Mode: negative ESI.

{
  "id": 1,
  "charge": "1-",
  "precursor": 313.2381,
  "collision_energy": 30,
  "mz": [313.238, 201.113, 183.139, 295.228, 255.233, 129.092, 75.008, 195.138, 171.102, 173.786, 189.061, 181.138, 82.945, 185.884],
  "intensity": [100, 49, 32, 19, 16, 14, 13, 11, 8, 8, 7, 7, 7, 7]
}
Likely the lipid FA 18:1;O2 (C18H34O4, [M-H]-). Eluted at 279 s.
Annotated peaks: 313.238 = precursor; 295.228 = C18H31O3- loss of H2O; 255.233 = C16H31O2- loss of C2H2O2; 201.113 = C10H17O4- loss of C8H16; 195.138 = C12H19O2- loss of C6H14O2; 183.139 = C11H19O2- loss of C7H14O2; 171.102 = C9H15O3- loss of C9H18O; 129.092 = C7H13O2- loss of C11H20O2; 75.008 = C2H3O3-

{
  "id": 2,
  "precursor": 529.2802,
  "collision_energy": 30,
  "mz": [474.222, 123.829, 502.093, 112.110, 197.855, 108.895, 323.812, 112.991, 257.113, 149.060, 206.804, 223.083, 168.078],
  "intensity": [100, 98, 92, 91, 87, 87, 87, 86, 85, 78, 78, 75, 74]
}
Best ion formula, uncertain: C30H41O8-. A better scan would help confirm this. Some main peaks are unassigned, so the spectrum may be mixed. Eluted at 279 s.

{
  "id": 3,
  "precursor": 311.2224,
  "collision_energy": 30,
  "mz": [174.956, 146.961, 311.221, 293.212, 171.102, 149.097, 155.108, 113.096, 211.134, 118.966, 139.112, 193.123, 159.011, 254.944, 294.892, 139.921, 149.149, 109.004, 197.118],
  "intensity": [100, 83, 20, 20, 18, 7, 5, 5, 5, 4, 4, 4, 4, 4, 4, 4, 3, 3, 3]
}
Best ion formula, uncertain: C18H31O4-. Some main peaks are unassigned, so the spectrum may be mixed. Eluted at 277 s.

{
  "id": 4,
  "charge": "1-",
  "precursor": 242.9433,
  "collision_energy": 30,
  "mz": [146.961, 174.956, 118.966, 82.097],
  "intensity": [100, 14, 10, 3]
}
Likely inorganic or metal-containing ion. A better scan would help confirm this. Eluted at 278 s.

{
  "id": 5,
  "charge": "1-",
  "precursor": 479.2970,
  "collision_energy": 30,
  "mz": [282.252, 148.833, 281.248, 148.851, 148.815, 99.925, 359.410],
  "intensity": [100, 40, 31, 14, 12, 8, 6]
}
Composition C23H45NO7P-; not identified further. The selected precursor is its M+1 isotope peak. Eluted at 277 s.

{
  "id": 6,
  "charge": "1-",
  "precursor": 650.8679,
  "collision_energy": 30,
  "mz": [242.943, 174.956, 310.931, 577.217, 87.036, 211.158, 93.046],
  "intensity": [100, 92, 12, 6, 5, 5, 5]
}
Likely inorganic or metal-containing ion. A better scan would help confirm this. Eluted at 276 s.

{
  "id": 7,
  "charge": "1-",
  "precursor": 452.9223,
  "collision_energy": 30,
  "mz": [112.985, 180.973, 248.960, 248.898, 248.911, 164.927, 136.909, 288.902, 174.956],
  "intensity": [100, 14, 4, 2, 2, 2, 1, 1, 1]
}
Likely inorganic or metal-containing ion. Eluted at 277 s.

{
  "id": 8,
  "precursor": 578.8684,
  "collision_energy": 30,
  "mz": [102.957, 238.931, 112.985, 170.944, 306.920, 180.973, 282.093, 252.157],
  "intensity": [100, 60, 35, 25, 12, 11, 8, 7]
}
Likely inorganic or metal-containing ion. Eluted at 281 s.

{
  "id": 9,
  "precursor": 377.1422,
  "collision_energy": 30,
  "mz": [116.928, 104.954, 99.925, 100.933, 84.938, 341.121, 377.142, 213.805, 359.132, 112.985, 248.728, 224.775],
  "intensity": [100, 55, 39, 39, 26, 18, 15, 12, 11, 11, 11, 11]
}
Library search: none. Formula: undetermined. Mass differences fit H2O to 359.132, 2 H2O to 341.121. Eluted at 279 s.

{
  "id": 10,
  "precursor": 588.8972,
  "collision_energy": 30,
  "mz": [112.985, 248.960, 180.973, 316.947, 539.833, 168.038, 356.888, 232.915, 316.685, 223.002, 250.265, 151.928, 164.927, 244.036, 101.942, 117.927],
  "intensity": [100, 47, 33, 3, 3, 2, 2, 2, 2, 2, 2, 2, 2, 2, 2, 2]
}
Likely inorganic or metal-containing ion. Eluted at 280 s.

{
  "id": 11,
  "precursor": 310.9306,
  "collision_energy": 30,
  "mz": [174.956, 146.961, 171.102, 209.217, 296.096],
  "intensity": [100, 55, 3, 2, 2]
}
Likely inorganic or metal-containing ion. The spectrum may be mixed. Eluted at 281 s.

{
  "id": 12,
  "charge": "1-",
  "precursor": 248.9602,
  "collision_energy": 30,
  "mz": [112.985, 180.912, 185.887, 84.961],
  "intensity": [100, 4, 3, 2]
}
Likely inorganic or metal-containing ion. Eluted at 279 s.

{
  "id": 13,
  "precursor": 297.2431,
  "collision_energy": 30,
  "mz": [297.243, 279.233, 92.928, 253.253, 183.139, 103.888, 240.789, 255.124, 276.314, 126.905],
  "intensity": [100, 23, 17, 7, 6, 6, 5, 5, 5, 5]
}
Composition C18H33O3-; not identified further. Eluted at 276 s.

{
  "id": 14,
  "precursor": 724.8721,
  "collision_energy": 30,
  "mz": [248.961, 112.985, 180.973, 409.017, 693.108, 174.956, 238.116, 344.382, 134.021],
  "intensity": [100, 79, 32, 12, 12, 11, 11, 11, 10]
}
Probably not a sample metabolite as such: salt cluster ion, C11H7O18F6Na8-. Eluted at 281 s.

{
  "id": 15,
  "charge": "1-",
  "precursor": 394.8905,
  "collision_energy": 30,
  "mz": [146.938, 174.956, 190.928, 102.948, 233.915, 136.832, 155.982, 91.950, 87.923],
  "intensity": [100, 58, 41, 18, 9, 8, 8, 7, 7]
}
Likely inorganic or metal-containing ion. Eluted at 279 s.

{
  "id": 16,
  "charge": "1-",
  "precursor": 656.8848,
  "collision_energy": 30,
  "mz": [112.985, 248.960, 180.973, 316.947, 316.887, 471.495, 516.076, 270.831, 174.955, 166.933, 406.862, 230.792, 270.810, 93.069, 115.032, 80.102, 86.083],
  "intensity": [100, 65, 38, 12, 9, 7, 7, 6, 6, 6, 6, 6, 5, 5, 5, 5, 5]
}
Likely inorganic or metal-containing ion. Eluted at 280 s.

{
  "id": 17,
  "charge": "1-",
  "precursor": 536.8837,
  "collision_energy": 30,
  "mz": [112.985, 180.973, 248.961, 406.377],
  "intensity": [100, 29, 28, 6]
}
Likely inorganic or metal-containing ion. Eluted at 279 s.

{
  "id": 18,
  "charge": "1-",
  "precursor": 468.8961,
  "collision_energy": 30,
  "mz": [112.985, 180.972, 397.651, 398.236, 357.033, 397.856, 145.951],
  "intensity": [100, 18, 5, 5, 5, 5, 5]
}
Likely inorganic or metal-containing ion. Eluted at 279 s.

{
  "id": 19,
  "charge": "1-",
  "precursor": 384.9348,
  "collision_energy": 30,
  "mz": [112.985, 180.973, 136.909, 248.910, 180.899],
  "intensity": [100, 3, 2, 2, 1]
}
Probably not a sample metabolite as such: salt cluster ion, C6O6F9Na2-. Eluted at 277 s.

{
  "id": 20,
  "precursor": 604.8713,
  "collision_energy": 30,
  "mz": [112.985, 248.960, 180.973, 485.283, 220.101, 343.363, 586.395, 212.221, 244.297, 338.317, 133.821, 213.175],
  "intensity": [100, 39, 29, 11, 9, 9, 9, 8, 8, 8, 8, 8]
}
Likely inorganic or metal-containing ion. Eluted at 279 s.

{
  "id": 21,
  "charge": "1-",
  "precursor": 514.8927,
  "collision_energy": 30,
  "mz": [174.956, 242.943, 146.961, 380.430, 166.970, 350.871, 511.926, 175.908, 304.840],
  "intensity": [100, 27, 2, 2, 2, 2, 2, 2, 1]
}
Likely inorganic or metal-containing ion. A better scan would help confirm this. Eluted at 280 s.

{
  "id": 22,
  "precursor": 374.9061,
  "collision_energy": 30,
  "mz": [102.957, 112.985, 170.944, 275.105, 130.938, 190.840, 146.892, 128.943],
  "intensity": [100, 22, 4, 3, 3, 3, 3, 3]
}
Probably not a sample metabolite as such: salt cluster ion, C5H5O10ClNa5-. Eluted at 278 s.

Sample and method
Species: Helicoverpa armigera
Instrument: Thermo Fusion Tribrid Orbitrap
Run details: material: whole larvae; method: negative mode; medium: artificial diet; time: early response (0.5-6 h); treatment: artificial diet (control); chromatography: Reversed phase; ACQUITY UPLC HSS T3 (100 x 2.1mm,1.8um)
Dataset: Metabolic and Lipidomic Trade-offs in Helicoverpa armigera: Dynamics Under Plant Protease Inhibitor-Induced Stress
